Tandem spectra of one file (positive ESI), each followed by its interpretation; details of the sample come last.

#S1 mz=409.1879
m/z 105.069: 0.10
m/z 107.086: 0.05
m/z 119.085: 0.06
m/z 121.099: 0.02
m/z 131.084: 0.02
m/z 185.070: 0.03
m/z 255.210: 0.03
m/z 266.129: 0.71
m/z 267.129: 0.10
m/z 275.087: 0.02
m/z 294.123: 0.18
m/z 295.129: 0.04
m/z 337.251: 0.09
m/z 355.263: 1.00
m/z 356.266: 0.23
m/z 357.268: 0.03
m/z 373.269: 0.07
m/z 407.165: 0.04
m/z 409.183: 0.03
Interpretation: By mass alone: 119.085 C9H11+, 107.086 C8H11+, 105.069 C8H9+. RT 17.5 min.

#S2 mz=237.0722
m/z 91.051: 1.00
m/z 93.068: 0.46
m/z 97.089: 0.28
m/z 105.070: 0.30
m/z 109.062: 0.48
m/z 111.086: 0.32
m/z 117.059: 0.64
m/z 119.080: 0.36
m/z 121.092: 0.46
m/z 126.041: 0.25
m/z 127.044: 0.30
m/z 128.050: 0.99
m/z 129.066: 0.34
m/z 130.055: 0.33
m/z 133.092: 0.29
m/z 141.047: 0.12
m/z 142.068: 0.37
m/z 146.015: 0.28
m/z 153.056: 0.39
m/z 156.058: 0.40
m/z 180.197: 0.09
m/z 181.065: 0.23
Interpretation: By mass alone: 119.080 C4H11N2O2+, 105.070 C8H9+. RT 17.7 min.

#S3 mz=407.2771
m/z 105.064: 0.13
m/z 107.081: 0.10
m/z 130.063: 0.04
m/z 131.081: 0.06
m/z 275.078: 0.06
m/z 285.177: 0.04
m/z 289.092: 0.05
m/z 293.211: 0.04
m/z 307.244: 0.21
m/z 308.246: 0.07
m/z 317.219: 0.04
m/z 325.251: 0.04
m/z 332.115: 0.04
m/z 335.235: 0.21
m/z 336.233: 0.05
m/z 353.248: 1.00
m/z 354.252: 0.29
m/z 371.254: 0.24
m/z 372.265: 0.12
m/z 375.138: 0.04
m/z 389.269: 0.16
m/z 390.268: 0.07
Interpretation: [M+H]+ of C24H38O5; best candidate, uncertain: 3-alpha-7-beta-12-keto, CC(CCC(=O)O)C1CCC2C3C(O)CC4CC(O)CCC4(C)C3CC(=O)C12C. Class: Steroids and steroid derivatives. RT 15.1 min.
Assigned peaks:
m/z 335.235 C24H31O+ loss of H8O4
m/z 353.248 C24H33O2+ loss of 3 H2O
m/z 371.254 C24H35O3+ loss of 2 H2O
m/z 372.265 C24H36O3+•
m/z 389.269 C24H37O4+ loss of H2O
Possible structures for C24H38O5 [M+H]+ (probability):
3-alpha-7-beta-12-keto, CC(CCC(=O)O)C1CCC2C3C(O)CC4CC(O)CCC4(C)C3CC(=O)C12C 0.61
3alpha,12beta-Dihydroxy-11-oxo-5beta-cholan-24-oic Acid, CC(CCC(=O)O)C1CCC2C3CCC4CC(O)CCC4(C)C3C(=O)C(O)C12C 0.04
3alpha,9alpha-Dihydroxy-11-oxo-5beta-cholan-24-oic Acid, CC(CCC(=O)O)C1CCC2C3CCC4CC(O)CCC4(C)C3(O)C(=O)CC12C 0.03
CC(CCC(=O)O)C1CCC2C3C(O)C(=O)C4CC(O)CCC4(C)C3CCC12C 0.03
other 0.29

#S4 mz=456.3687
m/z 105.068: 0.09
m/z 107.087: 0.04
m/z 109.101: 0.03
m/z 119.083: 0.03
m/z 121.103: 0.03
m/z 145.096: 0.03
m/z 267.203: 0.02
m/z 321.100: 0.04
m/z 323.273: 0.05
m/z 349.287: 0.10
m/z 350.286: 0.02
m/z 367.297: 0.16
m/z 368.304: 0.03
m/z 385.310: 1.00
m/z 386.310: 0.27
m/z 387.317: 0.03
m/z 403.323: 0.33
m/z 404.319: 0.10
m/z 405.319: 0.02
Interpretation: Likely formula C26H46O5 ([M+NH4]+, ion C26H50NO5+). Class: Steroids and steroid derivatives. This scan alone may not settle the call. RT 16.0 min.
Assigned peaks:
m/z 323.273 C24H35+ loss of C2H15NO5
m/z 367.297 C26H39O+ loss of H11NO4
m/z 385.310 C26H41O2+ loss of H9NO3
Possible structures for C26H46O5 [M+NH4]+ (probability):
CC(O)C(O)CCC(C)C1CCC2C3C(O)CC4CC(O)CCC4(C)C3CC(O)C12C 0.09
CC(CCC(O)CCO)C1CCC2C3C(O)CC4CC(O)CCC4(C)C3CC(O)C12C 0.05
other 0.86

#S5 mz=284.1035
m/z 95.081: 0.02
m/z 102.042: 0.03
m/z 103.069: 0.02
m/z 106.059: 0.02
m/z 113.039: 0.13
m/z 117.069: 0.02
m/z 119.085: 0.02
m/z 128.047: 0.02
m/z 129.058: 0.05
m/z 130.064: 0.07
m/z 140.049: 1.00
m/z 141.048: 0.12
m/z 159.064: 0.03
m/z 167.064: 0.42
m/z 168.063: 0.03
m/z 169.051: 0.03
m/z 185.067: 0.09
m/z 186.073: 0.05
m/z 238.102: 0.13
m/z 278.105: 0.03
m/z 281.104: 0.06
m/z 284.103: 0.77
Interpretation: By mass alone: 130.064 C9H8N+, 113.039 C9H5+. RT 15.3 min.

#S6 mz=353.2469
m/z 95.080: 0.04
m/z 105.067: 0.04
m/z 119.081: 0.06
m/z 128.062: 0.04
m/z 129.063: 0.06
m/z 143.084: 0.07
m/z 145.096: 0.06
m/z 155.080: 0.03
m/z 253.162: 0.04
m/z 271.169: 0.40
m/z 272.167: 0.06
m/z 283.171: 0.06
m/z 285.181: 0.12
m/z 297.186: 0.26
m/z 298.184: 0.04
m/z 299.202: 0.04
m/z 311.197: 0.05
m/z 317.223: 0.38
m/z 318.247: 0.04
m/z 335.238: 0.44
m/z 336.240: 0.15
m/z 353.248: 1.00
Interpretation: The ion is C24H33O2+. Possibly formed in the source. RT 15.0 min.

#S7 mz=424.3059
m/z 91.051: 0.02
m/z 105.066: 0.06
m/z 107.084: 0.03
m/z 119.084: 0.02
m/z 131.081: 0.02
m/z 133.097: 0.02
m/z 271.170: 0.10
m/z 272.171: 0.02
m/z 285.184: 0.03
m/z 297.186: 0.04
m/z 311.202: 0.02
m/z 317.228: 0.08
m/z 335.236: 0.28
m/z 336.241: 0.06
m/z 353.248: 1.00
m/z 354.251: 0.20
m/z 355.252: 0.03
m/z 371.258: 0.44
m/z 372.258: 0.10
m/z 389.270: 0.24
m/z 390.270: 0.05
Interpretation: [M+NH4]+ of C24H38O5; probably 7-Ketodeoxycholic acid, CC(CCC(=O)O)C1CCC2C3C(=O)CC4CC(O)CCC4(C)C3CC(O)C12C or a near isomer. Class: Steroids and steroid derivatives. RT 15.1 min.
Assigned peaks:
m/z 335.236 C24H31O+ loss of H11NO4
m/z 353.248 C24H33O2+ loss of H9NO3
m/z 371.258 C24H35O3+ loss of 2 H2O + NH3
m/z 389.270 C24H37O4+ loss of H2O + NH3
Possible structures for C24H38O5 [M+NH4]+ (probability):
7-Ketodeoxycholic acid, CC(CCC(=O)O)C1CCC2C3C(=O)CC4CC(O)CCC4(C)C3CC(O)C12C 0.47
other 0.53

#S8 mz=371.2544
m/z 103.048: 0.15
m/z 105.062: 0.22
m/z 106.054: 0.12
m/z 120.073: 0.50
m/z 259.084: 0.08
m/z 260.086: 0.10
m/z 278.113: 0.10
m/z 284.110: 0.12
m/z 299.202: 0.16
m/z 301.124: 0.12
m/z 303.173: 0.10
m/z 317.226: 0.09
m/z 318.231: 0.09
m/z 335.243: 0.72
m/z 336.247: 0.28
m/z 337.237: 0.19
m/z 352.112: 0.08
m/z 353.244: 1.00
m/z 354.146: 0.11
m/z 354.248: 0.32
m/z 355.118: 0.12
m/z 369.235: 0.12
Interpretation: Neutral losses: H2O to 353.244. RT 15.1 min.

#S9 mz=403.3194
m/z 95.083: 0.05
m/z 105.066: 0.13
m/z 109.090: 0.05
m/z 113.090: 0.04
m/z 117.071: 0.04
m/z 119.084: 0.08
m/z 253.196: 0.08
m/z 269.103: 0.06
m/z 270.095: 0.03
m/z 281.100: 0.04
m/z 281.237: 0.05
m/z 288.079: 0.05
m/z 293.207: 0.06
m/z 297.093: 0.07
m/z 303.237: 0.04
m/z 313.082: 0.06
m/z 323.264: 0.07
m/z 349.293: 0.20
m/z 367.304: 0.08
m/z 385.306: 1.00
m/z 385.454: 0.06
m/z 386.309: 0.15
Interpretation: Likely formula C26H42O3 ([M+H]+, ion C26H43O3+). RT 15.9 min.
Assigned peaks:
m/z 119.084 C9H11+
m/z 385.306 C26H41O2+ loss of H2O
Possible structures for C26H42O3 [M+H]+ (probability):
CC(=O)C12CCCCC1CC1C3CC(C)C4(O)CC(O)CCC4(C)C3CCC12C 0.20
CC(CCCC(C)(C)O)C1CCC2C(C=CC3=CC(O)CC(O)C3)=CCCC21C 0.05
CC(CCCC(C)(C)O)C1CCC2C(=CC=C3CC(O)CCC3=O)CCCC21C 0.05
other 0.70

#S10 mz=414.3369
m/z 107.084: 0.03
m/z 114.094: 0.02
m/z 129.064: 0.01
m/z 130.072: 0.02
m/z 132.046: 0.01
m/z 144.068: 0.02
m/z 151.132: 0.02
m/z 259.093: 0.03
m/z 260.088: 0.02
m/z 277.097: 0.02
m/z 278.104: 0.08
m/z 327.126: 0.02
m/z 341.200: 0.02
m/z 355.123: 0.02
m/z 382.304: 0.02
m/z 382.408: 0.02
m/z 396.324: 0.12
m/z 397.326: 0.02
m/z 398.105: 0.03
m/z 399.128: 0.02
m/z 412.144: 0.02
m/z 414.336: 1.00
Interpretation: Best ion formula, uncertain: C27H44NO2+. RT 15.0 min.

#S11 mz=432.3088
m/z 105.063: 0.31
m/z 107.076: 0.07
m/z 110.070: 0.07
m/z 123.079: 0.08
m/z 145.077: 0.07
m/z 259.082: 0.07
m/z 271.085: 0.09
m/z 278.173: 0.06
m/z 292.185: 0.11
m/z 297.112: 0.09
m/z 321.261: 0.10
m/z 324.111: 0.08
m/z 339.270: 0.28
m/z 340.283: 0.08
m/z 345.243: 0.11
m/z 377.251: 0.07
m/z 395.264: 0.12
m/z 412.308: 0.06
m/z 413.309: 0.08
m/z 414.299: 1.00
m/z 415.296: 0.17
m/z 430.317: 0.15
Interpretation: The ion is C26H42NO4+. RT 16.8 min.

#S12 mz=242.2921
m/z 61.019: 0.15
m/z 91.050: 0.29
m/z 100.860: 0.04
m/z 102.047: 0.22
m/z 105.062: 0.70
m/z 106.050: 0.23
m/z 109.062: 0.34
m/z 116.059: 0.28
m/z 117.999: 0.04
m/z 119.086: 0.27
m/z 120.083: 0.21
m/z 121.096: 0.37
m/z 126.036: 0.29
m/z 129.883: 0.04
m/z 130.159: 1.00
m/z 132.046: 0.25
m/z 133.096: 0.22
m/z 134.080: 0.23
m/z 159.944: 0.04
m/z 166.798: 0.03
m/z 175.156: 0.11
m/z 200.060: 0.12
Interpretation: Unknown. RT 16.1 min.

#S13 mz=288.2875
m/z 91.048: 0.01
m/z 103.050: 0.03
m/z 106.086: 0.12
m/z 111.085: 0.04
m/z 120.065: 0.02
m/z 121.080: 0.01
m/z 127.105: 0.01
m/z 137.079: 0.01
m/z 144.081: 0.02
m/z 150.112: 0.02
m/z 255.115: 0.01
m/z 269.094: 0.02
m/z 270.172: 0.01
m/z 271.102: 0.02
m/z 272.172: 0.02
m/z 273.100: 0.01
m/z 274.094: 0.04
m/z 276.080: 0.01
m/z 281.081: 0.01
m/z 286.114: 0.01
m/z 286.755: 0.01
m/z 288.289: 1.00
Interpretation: By mass alone: 106.086 C4H12NO2+. RT 15.9 min.

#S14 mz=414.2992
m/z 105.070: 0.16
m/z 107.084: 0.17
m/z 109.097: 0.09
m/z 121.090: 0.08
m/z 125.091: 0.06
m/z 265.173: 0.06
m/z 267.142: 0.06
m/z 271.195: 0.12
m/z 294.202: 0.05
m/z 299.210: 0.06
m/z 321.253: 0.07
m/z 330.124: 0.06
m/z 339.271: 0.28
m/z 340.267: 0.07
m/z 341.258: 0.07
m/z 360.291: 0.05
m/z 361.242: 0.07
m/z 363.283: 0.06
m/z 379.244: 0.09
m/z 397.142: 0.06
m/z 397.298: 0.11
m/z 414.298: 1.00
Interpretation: Best ion formula, uncertain: C26H40NO3+. Possibly formed in the source. RT 17.3 min.

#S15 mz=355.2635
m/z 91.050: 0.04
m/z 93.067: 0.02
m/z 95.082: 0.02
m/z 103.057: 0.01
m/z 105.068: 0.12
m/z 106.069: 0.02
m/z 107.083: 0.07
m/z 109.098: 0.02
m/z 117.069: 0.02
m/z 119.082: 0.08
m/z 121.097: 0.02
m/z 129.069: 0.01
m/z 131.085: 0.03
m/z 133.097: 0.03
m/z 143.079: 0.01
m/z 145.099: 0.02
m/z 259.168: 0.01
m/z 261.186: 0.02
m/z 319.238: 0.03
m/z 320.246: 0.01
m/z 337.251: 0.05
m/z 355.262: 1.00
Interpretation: Best ion formula, uncertain: C24H35O2+. This ion alone may not settle the call. RT 16.5 min.

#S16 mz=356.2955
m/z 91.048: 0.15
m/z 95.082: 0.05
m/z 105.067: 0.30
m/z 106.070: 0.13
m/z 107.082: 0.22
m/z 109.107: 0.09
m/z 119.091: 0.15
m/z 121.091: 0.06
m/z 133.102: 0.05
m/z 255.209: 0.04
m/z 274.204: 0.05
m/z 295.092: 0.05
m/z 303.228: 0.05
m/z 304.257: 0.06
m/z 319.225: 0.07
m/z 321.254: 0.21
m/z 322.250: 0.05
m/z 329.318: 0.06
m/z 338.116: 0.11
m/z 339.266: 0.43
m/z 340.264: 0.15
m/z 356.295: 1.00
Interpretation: Best ion formula, uncertain: C24H38NO+. RT 17.7 min.

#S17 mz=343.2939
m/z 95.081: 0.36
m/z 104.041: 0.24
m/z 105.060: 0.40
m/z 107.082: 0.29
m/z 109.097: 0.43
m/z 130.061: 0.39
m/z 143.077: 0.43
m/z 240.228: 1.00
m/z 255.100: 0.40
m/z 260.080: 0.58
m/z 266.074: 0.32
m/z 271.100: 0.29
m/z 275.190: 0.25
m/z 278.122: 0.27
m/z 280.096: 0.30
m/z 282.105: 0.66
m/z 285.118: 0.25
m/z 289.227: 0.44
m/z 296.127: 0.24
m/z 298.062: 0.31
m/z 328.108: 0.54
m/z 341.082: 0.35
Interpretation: No annotation. RT 16.0 min.

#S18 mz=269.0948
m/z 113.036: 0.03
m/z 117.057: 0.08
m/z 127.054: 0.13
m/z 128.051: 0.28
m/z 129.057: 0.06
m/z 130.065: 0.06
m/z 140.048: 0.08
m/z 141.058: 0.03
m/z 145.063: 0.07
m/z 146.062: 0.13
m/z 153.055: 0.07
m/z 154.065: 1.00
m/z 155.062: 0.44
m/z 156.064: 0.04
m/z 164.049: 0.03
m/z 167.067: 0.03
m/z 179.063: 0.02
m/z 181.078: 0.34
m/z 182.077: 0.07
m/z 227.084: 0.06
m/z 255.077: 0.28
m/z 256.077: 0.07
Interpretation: Candidate ion formulas, none certain: C12H17N2O3S+ (90% of fragment height). If right, neutral C12H16N2O3S, [M+H]+. Assuming C12H17N2O3S+: peaks explained: 255.077 C11H15N2O3S+, 227.084 C10H15N2O2S+, 181.078 C9H13N2S+, 155.062 C7H11N2S+, 154.065 C11H8N+, 146.062 C6H12NOS+, 145.063 C10H9O+, 140.048 C10H6N+, 130.065 C9H8N+, 128.051 C6H10NS+, 127.054 C10H7+. RT 17.6 min.

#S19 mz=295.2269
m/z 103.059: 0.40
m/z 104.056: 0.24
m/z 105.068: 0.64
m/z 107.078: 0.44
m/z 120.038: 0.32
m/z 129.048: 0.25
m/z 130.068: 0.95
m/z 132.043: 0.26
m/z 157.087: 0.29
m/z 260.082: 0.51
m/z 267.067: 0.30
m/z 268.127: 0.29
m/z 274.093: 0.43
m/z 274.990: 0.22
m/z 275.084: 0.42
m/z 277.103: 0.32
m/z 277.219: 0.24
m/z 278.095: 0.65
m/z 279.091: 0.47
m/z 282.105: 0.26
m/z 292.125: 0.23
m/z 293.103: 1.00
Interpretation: Best ion formula, uncertain: C18H31O3+. Some main peaks are unassigned, so the spectrum may be mixed. RT 15.2 min.

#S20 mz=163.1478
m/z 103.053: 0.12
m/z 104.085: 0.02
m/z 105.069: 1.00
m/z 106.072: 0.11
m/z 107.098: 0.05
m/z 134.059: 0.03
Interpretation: Candidate ion formulas, none certain: C12H19+ (41% of fragment height). RT 17.2 min.

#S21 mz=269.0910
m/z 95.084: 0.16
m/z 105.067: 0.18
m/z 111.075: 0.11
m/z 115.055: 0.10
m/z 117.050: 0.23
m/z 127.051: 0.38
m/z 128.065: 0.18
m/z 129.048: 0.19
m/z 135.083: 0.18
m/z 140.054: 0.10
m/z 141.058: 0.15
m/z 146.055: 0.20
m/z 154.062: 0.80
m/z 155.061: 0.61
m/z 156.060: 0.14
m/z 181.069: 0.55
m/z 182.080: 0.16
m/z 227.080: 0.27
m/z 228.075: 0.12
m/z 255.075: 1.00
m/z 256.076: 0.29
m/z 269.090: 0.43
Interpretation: Best ion formula, uncertain: C15H13N2O3+. RT 17.6 min.

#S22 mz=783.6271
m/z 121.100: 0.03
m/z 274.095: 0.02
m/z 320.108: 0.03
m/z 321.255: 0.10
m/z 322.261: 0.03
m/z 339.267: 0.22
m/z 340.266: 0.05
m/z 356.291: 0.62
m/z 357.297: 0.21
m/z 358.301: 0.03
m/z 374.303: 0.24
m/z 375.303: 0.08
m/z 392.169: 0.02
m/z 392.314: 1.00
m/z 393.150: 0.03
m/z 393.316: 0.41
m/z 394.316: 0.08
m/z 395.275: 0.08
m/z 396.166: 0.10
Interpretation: Best ion formula, uncertain: C48H83N2O6+. RT 17.7 min.
Assigned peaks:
m/z 321.255 C24H33+
m/z 339.267 C24H35O+
m/z 374.303 C24H40NO2+
m/z 375.303 C28H39+
m/z 392.314 C24H42NO3+
m/z 394.316 C20H44NO6+
m/z 395.275 C23H39O5+

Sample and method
Organism: Streptomyces
Mass spectrometer: micrOTOF-Q II
This injection: method: C18 reverse phase, ESI positive, micrOTOF-Q II; setting: deep sea; medium: A1 liquid medium; extract: ethyl acetate; insecticidal activity class: C; material: bacterial culture extract
Study: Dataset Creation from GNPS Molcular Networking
Keywords: Marine, Bacteria
Repository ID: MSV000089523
